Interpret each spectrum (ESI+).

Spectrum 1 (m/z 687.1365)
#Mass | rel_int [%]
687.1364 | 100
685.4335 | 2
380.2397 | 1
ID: Reads as inorganic or metal-containing ion. A better scan would help confirm this. RT 11.6 min.

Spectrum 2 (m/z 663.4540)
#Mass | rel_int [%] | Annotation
495.2656 | 100 | C30H40O4P+
551.3303 | 76 | 
607.3881 | 54 | C38H56O4P+
439.2039 | 46 | 
496.2685 | 34 | 
552.3307 | 30 | 
663.4637 | 27 | 
608.3903 | 25 | 
440.2081 | 22 | 
467.3076 | 21 | 
447.2919 | 15 | 
438.2917 | 15 | 
380.2395 | 13 | 
496.3281 | 13 | 
383.1409 | 13 | C22H24O4P+
389.2537 | 11 | 
233.1705 | 11 | 
409.2614 | 10 | 
553.3272 | 10 | 
505.3354 | 10 | C30H50O4P+
371.2443 | 9 | 
497.2726 | 9 | 
621.4268 | 8 | 
390.2621 | 7 | 
351.2196 | 7 | 
467.8085 | 7 | 
525.3508 | 7 | 
438.7871 | 6 | 
ID: Tentatively Tris(2,4-di-tert-butylphenyl)phosphate, CC(C)(C)c1ccc(OP(=O)(Oc2ccc(C(C)(C)C)cc2C(C)(C)C)Oc2ccc(C(C)(C)C)cc2C(C)(C)C)c(C(C)(C)C)c1 or a related isomer (C42H63O4P, [M+H]+). A better scan would help confirm this. RT 11.3 min.
Possible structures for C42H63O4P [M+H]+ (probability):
  38% Tris(2,4-di-tert-butylphenyl)phosphate, CC(C)(C)c1ccc(OP(=O)(Oc2ccc(C(C)(C)C)cc2C(C)(C)C)Oc2ccc(C(C)(C)C)cc2C(C)(C)C)c(C(C)(C)C)c1
  5% tris(2,6-ditert-butylphenyl) phosphate, CC(C)(C)c1cccc(C(C)(C)C)c1OP(=O)(Oc1c(C(C)(C)C)cccc1C(C)(C)C)Oc1c(C(C)(C)C)cccc1C(C)(C)C
  3% tris(2,5-ditert-butylphenyl) phosphate, CC(C)(C)c1ccc(C(C)(C)C)c(OP(=O)(Oc2cc(C(C)(C)C)ccc2C(C)(C)C)Oc2cc(C(C)(C)C)ccc2C(C)(C)C)c1
  3% tris(2,3-ditert-butylphenyl) phosphate, CC(C)(C)c1cccc(OP(=O)(Oc2cccc(C(C)(C)C)c2C(C)(C)C)Oc2cccc(C(C)(C)C)c2C(C)(C)C)c1C(C)(C)C
  51% other

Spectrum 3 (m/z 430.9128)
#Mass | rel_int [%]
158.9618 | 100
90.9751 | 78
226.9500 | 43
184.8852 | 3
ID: Reads as inorganic or metal-containing ion. RT 12.2 min.

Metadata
Organism or sample type: Homo sapiens
MS platform: maXis
Study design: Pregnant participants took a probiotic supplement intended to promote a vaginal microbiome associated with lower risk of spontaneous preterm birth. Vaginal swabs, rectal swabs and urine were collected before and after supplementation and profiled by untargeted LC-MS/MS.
Treatment: before probiotic supplement
Material: vaginal swab
Method: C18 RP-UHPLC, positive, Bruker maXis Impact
Clinical group: pregnant
Dataset: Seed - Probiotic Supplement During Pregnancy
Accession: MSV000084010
